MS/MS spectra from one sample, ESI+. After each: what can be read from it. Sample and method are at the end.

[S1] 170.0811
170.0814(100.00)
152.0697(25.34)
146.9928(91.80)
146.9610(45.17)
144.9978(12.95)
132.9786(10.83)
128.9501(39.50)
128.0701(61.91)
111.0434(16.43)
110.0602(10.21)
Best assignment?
Ion formula C8H12NO3+; adduct and structure open. A better scan would help confirm this. Elutes at 47 s.

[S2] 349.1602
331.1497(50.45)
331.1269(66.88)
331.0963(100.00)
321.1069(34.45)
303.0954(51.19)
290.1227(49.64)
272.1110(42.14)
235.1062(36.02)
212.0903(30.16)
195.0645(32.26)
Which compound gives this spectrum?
Ion formula probably C14H25N2O8+. This spectrum alone may not be enough to confirm it. Elutes at 56 s.

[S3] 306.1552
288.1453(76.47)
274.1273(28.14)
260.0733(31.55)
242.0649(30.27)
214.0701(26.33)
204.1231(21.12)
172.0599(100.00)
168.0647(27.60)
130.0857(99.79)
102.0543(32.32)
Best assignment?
Neutral losses: CH4O to 274.1273. Low-mass fragments fit 172.0599 C7H10NO4+, 130.0857 C6H12NO2+, 102.0543 C4H8NO2+. No formula scored well. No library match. Elutes at 59 s.

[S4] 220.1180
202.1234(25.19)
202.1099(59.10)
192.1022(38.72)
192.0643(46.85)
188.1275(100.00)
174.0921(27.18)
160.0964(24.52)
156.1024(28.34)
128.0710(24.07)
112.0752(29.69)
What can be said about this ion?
Ion C9H18NO5+, likely [M+H]+ of C9H17NO5; structure open. Elutes at 61 s.

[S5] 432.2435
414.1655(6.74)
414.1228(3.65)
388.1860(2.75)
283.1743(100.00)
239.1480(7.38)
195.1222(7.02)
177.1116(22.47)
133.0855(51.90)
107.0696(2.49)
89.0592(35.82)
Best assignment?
Ion formula probably C17H38NO11+. Elutes at 167 s.
Structure candidates for C17H34O11 [M+NH4]+, most likely first: OCCOCCOCCOCCOCCOCCOC1OCC(O)C(O)C1O (in silico) 9%; O=C(O)OCCOCCOCCOCCOCCOCCOCCOCCO 8%; OCCOCCOCCOCCOCCOCCOC1OC(CO)C(O)C1O (in silico) 4%; none of these 79%
Annotated peaks: 283.1743 = C12H27O7+; 239.1480 = C10H23O6+; 195.1222 = C8H19O5+; 177.1116 = C8H17O4+; 133.0855 = C6H13O3+; 89.0592 = C4H9O2+

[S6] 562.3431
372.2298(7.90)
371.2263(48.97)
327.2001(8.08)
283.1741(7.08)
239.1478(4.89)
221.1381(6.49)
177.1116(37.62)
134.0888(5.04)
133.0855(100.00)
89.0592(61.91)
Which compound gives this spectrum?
Ion formula probably C24H52NO13+. Likely class: Organooxygen compounds. Elutes at 205 s.
Annotated peaks: 371.2263 = C16H35O9+; 327.2001 = C14H31O8+; 283.1741 = C12H27O7+; 239.1478 = C10H23O6+; 221.1381 = C10H21O5+; 177.1116 = C8H17O4+; 133.0855 = C6H13O3+; 89.0592 = C4H9O2+

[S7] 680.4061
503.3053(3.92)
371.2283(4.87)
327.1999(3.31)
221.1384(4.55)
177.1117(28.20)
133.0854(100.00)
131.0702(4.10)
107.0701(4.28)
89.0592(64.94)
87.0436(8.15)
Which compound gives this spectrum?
Ion C29H62NO16+, likely [M+NH4]+ of C29H58O16; structure open. Likely class: Carboxylic acids and derivatives. Elutes at 229 s.
Structure candidates for C29H58O16 [M+NH4]+, most likely first: O=C(O)CCOCCOCCOCCOCCOCCOCCOCCOCCOCCOCCOCCOCCOCCO 21%; COC(=O)COCCOCCOCCOCCOCCOCCOCCOCCOCCOCCOCCOCCOCCO 11%; O=COCCOCCOCCOCCOCCOCCOCCOCCOCCOCCOCCOCCOCCOCCO (in silico) 4%; none of these 64%
Annotated peaks: 221.1384 = C10H21O5+; 177.1117 = C8H17O4+; 133.0854 = C6H13O3+; 131.0702 = C6H11O3+; 107.0701 = C4H11O3+; 89.0592 = C4H9O2+; 87.0436 = C4H7O2+

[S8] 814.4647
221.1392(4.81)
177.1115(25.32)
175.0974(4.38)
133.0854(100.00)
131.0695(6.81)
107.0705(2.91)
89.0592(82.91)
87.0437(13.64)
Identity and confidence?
Ion C34H72NO20+, likely [M+NH4]+ of C34H68O20; structure open. Elutes at 239 s.
Structure candidates for C34H68O20 [M+NH4]+, most likely first: OCCOCCOCCOCCOCCOCCOCCOCCOCCOCCOCCOCCOCCOCCOC1OC(CO)C(O)C(O)C1O (in silico) 15%; none of these 85%
Annotated peaks: 177.1115 = C8H17O4+; 133.0854 = C6H13O3+; 131.0695 = C6H11O3+; 89.0592 = C4H9O2+; 87.0437 = C4H7O2+

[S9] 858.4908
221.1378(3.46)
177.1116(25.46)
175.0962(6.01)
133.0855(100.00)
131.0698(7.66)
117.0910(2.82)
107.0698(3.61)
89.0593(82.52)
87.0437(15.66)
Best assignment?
Low-mass fragments fit 133.0855 C6H13O3+, 131.0698 C6H11O3+, 89.0593 C4H9O2+, 87.0437 C4H7O2+. No formula scored well. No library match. Elutes at 246 s.

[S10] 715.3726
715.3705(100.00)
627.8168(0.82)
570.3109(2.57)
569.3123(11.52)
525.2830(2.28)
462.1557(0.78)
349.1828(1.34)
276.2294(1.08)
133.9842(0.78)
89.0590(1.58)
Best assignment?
Neutral losses: C6H10O4 to 569.3123. Low-mass fragments fit 89.0590 C4H9O2+. No formula scored well. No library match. Elutes at 246 s.

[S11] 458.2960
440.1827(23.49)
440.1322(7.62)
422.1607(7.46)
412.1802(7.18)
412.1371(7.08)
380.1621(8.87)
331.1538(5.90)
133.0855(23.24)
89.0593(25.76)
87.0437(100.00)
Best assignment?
Ion C20H44NO10+, likely [M+NH4]+ of C20H40O10; structure open. A better scan would help confirm this. Elutes at 248 s.
Structure candidates, most likely first: CCOCCOCCOCCOCCOCCOCCOCCOCCOC(C)=O as [M+NH4]+ 9%; NCCOCCOCCOCCOCCOCCOCCOCCOCCOCCO as [M+H]+ 4%; none of these 87%
Annotated peaks: 133.0855 = C6H13O3+; 89.0593 = C4H9O2+; 87.0437 = C4H7O2+

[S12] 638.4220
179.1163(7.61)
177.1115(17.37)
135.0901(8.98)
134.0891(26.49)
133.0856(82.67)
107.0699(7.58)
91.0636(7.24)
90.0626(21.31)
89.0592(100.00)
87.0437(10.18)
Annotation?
Ion formula probably C28H62NO14+. What was isolated is the M+2 isotope of that ion. Elutes at 251 s.

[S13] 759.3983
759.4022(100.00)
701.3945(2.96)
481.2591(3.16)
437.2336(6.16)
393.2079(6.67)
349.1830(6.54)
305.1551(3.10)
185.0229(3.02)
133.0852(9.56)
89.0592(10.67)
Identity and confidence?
Low-mass fragments fit 133.0852 C6H13O3+, 89.0592 C4H9O2+. No formula scored well. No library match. Elutes at 276 s.

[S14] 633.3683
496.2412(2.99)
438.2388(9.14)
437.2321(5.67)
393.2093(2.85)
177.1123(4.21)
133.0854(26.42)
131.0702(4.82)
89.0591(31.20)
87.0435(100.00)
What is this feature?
Ion formula probably C28H57O15+. Elutes at 295 s.
Structure candidates for C28H56O15 [M+H]+, most likely first: CC(=O)OCCOCCOCCOCCOCCOCCOCCOCCOCCOCCOCCOCCOCCO 35%; COC(=O)CCOCCOCCOCCOCCOCCOCCOCCOCCOCCOCCOCCOCCO 19%; none of these 46%
Annotated peaks: 177.1123 = C8H17O4+; 133.0854 = C6H13O3+; 131.0702 = C6H11O3+; 89.0591 = C4H9O2+; 87.0435 = C4H7O2+

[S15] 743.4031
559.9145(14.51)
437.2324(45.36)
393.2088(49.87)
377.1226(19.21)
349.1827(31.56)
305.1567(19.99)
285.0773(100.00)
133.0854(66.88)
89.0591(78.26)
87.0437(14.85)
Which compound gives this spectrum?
Ion C32H64NaO17+, likely [M+Na]+ of C32H64O17; structure open. Another ion of the same compound would help confirm this. Elutes at 308 s.
Annotated peaks: 393.2088 = C16H34NaO9+; 377.1226 = C19H21O8+; 349.1827 = C14H30NaO8+; 305.1567 = C12H26NaO7+; 133.0854 = C6H13O3+; 89.0591 = C4H9O2+; 87.0437 = C4H7O2+

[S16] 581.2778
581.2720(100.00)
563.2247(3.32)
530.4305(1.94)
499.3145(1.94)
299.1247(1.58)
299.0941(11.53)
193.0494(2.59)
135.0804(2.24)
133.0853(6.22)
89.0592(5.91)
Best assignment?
Low-mass fragments fit 135.0804 C9H11O+, 133.0853 C6H13O3+, 89.0592 C4H9O2+. No formula scored well. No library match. Elutes at 314 s.

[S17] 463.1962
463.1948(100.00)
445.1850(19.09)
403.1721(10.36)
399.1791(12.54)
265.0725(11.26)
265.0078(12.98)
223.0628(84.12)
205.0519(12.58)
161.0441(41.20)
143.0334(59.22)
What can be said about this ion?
Ion formula C24H31O9+; adduct and structure open. A better scan would help confirm this. Elutes at 340 s.

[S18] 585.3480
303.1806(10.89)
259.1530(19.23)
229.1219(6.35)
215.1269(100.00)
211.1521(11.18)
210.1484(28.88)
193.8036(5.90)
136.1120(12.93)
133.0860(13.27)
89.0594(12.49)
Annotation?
Ion C27H53O13+, likely [M+H]+ of C27H52O13; structure open. A better scan would help confirm this. Elutes at 361 s.
Structure candidates for C27H52O13 [M+H]+, most likely first: O=C(O)CCCCCCCC(=O)OCCOCCOCCOCCOCCOCCOCCOCCOCCO (in silico) 7%; O=C(CCCCCCCC(=O)OCCOCCOCCOCCOCCO)OCCOCCOCCOCCO (in silico) 7%; none of these 86%
Annotated peaks: 259.1530 = C13H23O5+; 229.1219 = C15H17O2+; 215.1269 = C11H19O4+; 133.0860 = C6H13O3+; 89.0594 = C4H9O2+

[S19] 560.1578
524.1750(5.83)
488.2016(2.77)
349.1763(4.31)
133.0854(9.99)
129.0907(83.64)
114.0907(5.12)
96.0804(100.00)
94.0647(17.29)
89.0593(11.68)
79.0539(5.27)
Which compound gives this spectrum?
Low-mass fragments fit 133.0854 C6H13O3+, 129.0907 C7H13O2+, 114.0907 C6H12NO+, 96.0804 C6H10N+, 94.0647 C6H8N+, 89.0593 C4H9O2+, 79.0539 C6H7+. Ranked ion formulas (unconfirmed): C27H30NO10S+ 0.27; C18H35KNO16+ 0.09. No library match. Elutes at 379 s.

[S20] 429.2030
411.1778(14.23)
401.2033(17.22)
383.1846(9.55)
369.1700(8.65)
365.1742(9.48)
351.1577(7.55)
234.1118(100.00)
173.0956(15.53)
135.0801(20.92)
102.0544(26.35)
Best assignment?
Low-mass fragments fit 135.0801 C9H11O+, 102.0544 C4H8NO2+. No formula scored well. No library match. Elutes at 380 s.

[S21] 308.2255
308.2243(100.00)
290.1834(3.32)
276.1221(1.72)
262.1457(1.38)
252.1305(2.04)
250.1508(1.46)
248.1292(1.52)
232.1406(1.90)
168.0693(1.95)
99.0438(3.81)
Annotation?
Low-mass fragments fit 99.0438 C5H7O2+. No formula scored well. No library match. Elutes at 381 s.

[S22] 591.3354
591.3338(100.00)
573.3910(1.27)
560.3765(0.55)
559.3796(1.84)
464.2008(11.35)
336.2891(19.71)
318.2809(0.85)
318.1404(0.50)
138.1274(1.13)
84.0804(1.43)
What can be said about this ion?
Ion formula C27H52NaO12+; adduct and structure open. Another ion of the same compound would help confirm this. Elutes at 417 s.

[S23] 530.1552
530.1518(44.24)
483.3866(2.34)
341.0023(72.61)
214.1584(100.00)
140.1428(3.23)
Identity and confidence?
Ranked ion formulas (unconfirmed): C28H24N3O8+ 0.25. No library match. Elutes at 445 s.

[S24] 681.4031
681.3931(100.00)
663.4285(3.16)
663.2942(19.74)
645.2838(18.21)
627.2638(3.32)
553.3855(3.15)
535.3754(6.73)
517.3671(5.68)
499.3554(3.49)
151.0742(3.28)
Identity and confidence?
No formula scored well. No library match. Elutes at 448 s.

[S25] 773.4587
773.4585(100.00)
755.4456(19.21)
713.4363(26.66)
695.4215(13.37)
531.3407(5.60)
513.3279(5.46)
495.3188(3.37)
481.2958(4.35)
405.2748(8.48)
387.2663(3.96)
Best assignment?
Neutral losses: H2O to 755.4456, C2H4O2 to 713.4363. No formula scored well. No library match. Elutes at 451 s.

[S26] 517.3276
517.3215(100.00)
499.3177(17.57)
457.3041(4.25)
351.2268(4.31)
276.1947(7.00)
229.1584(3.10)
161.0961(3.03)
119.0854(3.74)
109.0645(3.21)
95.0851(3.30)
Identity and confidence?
Neutral losses: C2H4O2 to 457.3041. Low-mass fragments fit 119.0854 C9H11+, 109.0645 C7H9O+, 95.0851 C7H11+. No formula scored well. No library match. Elutes at 455 s.

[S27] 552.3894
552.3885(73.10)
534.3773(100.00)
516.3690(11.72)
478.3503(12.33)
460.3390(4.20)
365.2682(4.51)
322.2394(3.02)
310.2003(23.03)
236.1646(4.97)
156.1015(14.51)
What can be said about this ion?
Ion formula probably C31H54NO7+. Elutes at 469 s.
Annotated peaks: 552.3885 = C31H54NO7+ precursor; 534.3773 = C31H52NO6+; 478.3503 = C28H48NO5+; 365.2682 = C22H37O4+; 310.2003 = C17H28NO4+; 236.1646 = C14H22NO2+; 156.1015 = C8H14NO2+

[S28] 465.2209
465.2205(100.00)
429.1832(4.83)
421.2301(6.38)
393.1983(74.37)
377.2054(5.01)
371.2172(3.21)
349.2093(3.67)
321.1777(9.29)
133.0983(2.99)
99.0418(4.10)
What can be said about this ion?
Ion formula probably C21H34N2NaO8+. Elutes at 494 s.
Annotated peaks: 465.2205 = C21H34N2NaO8+ precursor; 421.2301 = C20H34N2NaO6+; 393.1983 = C18H30N2NaO6+; 377.2054 = C20H29N2O5+; 371.2172 = C18H31N2O6+; 349.2093 = C17H30N2NaO4+; 321.1777 = C15H26N2NaO4+; 99.0418 = C3H8NaO2+

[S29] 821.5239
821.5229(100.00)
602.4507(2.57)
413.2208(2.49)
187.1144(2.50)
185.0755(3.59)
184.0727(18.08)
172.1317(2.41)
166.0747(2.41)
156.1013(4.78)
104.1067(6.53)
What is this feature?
Low-mass fragments fit 156.1013 C8H14NO2+, 104.1067 C5H14NO+. No formula scored well. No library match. Elutes at 503 s.

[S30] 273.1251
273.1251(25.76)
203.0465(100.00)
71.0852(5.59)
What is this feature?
Ion formula probably C15H22KO2+. Another ion of the same compound would help confirm this. Elutes at 527 s.
Annotated peaks: 273.1251 = C15H22KO2+ precursor; 203.0465 = C10H12KO2+; 71.0852 = C5H11+

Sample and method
Source given for the study: environmental samples
Instrument: LTQ Orbitrap Elite
Latitude and longitude as deposited: 32.54 N, 117.13 W
Material: seawater or river water
Site: Border Field
Method: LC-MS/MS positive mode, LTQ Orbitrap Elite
Setting: surf zone
Extract: PPL solid-phase extraction
Study: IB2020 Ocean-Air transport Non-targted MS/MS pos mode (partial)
